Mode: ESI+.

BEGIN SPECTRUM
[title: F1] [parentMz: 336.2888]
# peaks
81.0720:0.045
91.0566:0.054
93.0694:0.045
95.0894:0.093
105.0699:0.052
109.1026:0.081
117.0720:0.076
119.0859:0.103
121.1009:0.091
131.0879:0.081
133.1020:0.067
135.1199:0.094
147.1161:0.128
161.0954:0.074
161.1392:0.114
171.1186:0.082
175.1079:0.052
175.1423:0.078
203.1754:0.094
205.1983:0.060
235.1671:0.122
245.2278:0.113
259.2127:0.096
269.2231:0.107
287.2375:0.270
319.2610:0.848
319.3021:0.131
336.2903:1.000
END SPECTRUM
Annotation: Ion formula probably C21H38NO2+. A better scan would help confirm this. Elutes at 4.0 min.

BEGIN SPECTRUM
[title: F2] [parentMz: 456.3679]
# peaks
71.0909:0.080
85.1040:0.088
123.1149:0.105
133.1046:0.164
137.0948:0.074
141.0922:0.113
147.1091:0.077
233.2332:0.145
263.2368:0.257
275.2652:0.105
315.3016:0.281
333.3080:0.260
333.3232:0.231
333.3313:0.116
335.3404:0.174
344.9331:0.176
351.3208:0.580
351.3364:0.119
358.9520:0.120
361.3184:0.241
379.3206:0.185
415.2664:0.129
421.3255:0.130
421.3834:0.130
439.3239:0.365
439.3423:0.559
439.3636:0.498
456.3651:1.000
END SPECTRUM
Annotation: Losses from the precursor: NH3 to 439.3423. Low-mass fragments fit 141.0922 C8H13O2+. No formula scored well. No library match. Elutes at 4.0 min.

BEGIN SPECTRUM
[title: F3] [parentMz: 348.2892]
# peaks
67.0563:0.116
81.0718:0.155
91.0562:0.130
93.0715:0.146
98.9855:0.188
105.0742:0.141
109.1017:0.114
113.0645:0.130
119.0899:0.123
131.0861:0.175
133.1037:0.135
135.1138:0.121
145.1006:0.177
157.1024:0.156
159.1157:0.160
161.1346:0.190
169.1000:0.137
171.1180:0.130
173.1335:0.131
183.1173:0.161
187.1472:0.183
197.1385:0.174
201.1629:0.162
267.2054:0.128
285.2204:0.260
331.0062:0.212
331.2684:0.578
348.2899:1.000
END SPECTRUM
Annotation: Composition C22H38NO2+; not identified further. Elutes at 3.8 min.

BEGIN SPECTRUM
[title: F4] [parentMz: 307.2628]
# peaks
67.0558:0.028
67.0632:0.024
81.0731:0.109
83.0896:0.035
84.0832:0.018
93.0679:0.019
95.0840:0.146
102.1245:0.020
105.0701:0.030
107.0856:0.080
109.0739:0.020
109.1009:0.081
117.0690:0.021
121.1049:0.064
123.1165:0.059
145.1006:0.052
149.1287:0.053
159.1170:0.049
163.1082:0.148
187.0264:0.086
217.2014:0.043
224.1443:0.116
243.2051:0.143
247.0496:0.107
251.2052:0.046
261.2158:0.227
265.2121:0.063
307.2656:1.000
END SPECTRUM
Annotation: Composition C20H35O2+; not identified further. Elutes at 4.0 min.

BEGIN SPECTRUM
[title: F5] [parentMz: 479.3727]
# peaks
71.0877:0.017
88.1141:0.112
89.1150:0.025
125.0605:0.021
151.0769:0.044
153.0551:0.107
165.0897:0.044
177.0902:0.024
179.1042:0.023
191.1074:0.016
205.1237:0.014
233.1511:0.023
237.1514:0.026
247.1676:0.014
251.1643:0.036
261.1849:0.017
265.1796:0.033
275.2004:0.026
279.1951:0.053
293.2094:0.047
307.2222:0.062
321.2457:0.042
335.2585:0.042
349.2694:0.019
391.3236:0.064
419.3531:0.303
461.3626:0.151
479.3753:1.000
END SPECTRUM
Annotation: Losses from the precursor: H2O to 461.3626, C2H4O2 to 419.3531. Low-mass fragments fit 125.0605 C7H9O2+. No formula scored well. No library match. Elutes at 4.1 min.

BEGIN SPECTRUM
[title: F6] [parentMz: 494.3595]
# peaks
102.1284:0.013 "C6H16N+"
135.0784:0.073
184.0680:0.017
268.1432:0.005
322.3474:0.231 "C22H44N+ loss of C3H9O6P"
340.3575:0.100 "C22H46NO+ loss of C3H7O5P"
364.1791:0.012
385.0307:0.006
409.3217:0.006
413.0914:0.012
417.3300:0.017
417.3498:0.013 "C24H50O3P+ loss of CH3NO3"
420.3242:0.024 "C22H47NO4P+ loss of C3H6O2"
435.1764:0.006
459.2642:0.010
459.3582:0.007
476.3479:0.094 "C25H51NO5P+ loss of H2O"
476.4050:0.005
477.2043:0.012
477.3353:0.032 "C25H50O6P+ loss of NH3"
477.3708:0.043
494.3583:1.000 "C25H53NO6P+ (precursor)"
END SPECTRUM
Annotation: Probably LPE O-20:1, C25H52NO6P, as [M+H]+. (p = 0.86). Elutes at 4.0 min.

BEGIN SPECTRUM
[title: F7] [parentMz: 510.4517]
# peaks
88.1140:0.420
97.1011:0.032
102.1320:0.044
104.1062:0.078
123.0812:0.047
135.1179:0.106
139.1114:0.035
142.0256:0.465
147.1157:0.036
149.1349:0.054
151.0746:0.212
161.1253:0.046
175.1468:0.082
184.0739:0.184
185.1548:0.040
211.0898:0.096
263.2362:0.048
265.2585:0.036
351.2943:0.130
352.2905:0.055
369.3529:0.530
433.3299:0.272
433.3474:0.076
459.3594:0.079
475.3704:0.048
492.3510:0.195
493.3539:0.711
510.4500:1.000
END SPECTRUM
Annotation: Low-mass fragments fit 135.1179 C10H15+, 123.0812 C8H11O+, 104.1062 C5H14NO+. No formula scored well. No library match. Elutes at 3.9 min.

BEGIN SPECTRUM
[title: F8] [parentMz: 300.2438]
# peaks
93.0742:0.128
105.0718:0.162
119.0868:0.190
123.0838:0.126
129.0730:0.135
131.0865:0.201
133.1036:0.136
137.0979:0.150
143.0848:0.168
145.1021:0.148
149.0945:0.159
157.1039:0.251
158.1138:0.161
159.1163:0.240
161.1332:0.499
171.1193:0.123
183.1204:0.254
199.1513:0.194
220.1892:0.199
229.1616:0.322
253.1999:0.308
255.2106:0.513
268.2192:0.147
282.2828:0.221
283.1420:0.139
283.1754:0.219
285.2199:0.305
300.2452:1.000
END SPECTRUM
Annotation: Losses from the precursor: CH4O to 268.2192. Low-mass fragments fit 161.1332 C12H17+, 145.1021 C11H13+, 131.0865 C10H11+, 119.0868 C9H11+. No formula scored well. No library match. Elutes at 4.0 min.

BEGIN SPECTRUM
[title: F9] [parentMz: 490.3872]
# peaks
55.0593:0.016
83.0853:0.040 "C6H11+"
99.0918:0.022
100.1126:0.523 "C6H14N+"
111.0215:0.023
149.0237:0.034 "C8H5O3+"
391.2861:0.066 "C24H39O4+ loss of C6H13N"
490.3881:1.000 "C30H52NO4+ (precursor)"
END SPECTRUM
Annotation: Likely formula C30H51NO4 ([M+H]+, ion C30H52NO4+). (p = 0.87). Elutes at 3.9 min.

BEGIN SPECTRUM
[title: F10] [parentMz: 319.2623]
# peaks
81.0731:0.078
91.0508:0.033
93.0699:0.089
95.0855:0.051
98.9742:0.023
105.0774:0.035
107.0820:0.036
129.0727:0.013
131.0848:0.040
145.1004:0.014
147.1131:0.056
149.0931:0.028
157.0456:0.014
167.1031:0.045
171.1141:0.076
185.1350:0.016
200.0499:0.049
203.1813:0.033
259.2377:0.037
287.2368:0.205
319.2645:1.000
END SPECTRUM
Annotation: Ion formula probably C21H35O2+. Elutes at 4.0 min.

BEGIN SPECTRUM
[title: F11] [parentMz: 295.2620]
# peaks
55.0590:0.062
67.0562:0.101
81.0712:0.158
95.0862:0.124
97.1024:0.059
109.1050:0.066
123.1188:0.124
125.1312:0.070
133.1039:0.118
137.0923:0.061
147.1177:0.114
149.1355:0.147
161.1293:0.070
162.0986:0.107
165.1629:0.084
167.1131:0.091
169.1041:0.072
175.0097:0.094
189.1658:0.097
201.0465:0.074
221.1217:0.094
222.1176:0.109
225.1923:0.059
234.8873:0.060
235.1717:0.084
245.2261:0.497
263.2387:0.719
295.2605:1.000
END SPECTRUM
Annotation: Low-mass fragments fit 95.0862 C7H11+, 81.0712 C6H9+. Candidate ion formulas, none certain: C19H35O2+ (36% of fragment height). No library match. Elutes at 4.1 min.

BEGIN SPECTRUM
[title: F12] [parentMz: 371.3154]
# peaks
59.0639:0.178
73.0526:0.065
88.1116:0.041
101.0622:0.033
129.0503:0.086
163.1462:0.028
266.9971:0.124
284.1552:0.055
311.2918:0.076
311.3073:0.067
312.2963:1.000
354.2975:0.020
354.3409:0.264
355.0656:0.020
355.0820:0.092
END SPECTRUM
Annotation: Ion formula probably C22H43O4+. A better scan would help confirm this. Elutes at 3.8 min.

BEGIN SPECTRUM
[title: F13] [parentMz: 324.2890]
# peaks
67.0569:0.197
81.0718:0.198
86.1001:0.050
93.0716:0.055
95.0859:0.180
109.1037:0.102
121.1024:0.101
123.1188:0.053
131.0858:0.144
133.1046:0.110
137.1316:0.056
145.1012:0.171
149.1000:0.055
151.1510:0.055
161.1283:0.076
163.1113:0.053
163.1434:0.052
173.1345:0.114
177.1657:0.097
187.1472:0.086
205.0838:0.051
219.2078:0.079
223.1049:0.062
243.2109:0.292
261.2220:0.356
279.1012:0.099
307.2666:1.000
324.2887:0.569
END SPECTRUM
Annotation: Ion formula probably C20H38NO2+. Elutes at 4.0 min.

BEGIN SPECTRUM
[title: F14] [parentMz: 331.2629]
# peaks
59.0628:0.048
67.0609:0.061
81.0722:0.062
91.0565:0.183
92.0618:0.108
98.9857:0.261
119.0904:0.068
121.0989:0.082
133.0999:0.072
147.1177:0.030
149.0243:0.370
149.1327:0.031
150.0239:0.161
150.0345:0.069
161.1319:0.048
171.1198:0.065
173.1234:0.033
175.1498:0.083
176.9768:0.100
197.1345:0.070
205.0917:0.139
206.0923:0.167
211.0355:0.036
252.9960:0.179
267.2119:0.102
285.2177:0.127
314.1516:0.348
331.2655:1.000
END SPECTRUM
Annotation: Ion formula probably C22H35O2+. Another ion of the same compound would help confirm this. Elutes at 3.8 min.

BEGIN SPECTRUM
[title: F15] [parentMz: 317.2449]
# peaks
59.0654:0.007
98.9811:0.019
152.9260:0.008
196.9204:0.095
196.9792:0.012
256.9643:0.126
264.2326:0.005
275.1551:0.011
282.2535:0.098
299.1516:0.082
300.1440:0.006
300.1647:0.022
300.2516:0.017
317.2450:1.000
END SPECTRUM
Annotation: Composition C19H34NaO2+; not identified further. Another ion of the same compound would help confirm this. Elutes at 4.1 min.

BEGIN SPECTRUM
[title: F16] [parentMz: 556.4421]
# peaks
89.0601:0.053 "C4H9O2+"
118.1190:0.015
125.0559:0.014
133.0861:0.054 "C6H13O3+"
135.0816:0.011
157.1026:0.016 "C12H13+"
177.1121:0.023 "C8H17O4+"
257.1349:0.010
327.2107:0.011
371.2300:0.275 "C16H35O9+ loss of C12H27N"
373.0948:0.006
439.1558:0.013
440.1561:0.013
455.3181:0.013
458.1671:0.020
521.4175:0.050
539.3793:0.015
539.4056:0.029
539.4252:0.015
556.4418:1.000 "C28H62NO9+ (precursor)"
END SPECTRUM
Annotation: Ion formula probably C28H62NO9+. The call may need more than this one scan. (p = 0.55). Elutes at 3.9 min.
Ranked candidates for C28H58O9 [M+NH4]+: Octaethylene glycol monododecyl ether, CCCCCCCCCCCCOCCOCCOCCOCCOCCOCCOCCOCCO, p=32% | none of these, p=68%

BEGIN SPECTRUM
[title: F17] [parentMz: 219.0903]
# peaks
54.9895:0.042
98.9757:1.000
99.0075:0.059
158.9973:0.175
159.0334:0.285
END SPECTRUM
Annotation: Likely metal adduct ion. (p = 0.71). Elutes at 3.9 min.

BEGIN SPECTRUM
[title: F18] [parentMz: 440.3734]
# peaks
88.1127:0.045
111.0780:0.036
125.1372:0.029
149.1410:0.030
167.1075:0.032
169.0692:0.062
179.1049:0.031
184.0770:0.031
187.1443:0.027
233.1550:0.030
241.1611:0.046
251.2024:0.042 "C16H27O2+ loss of C10H23NO2"
289.2927:0.048
307.3048:0.041
327.3229:0.054
363.3255:0.314 "C24H43O2+ loss of C2H7NO2"
367.2819:0.044
377.3416:0.045 "C25H45O2+ loss of CH5NO2"
379.3566:0.599 "C25H47O2+ loss of CH3NO2"
387.3273:0.088 "C26H43O2+ loss of 2 H2O + NH3"
405.3278:0.128
405.3475:0.078
405.3839:0.050
422.3405:0.095
423.2344:0.055
423.3104:0.074
423.3450:1.000 "C26H47O4+ loss of NH3"
440.3721:0.371 "C26H50NO4+ (precursor)"
END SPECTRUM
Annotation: Ion formula probably C26H50NO4+. (p = 0.73). Elutes at 3.8 min.

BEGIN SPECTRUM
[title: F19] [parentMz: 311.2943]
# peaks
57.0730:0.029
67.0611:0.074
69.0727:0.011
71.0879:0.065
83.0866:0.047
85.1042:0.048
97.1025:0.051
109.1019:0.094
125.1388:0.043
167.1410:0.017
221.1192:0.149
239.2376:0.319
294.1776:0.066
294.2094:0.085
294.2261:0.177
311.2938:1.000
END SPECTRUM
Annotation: Likely formula C20H38O2 ([M+H]+, ion C20H39O2+). Elutes at 3.9 min.

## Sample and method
Organism: Mus musculus
Sample metadata: material: liver tissue (pooled); treatment: 5% ethanol diet, 10 days; method: positive mode; genotype: control (shLacz adenovirus)
Project: Metabolomics Workbench ST000674 - GNPS - Bmal1-ethanol based diet and liver injury
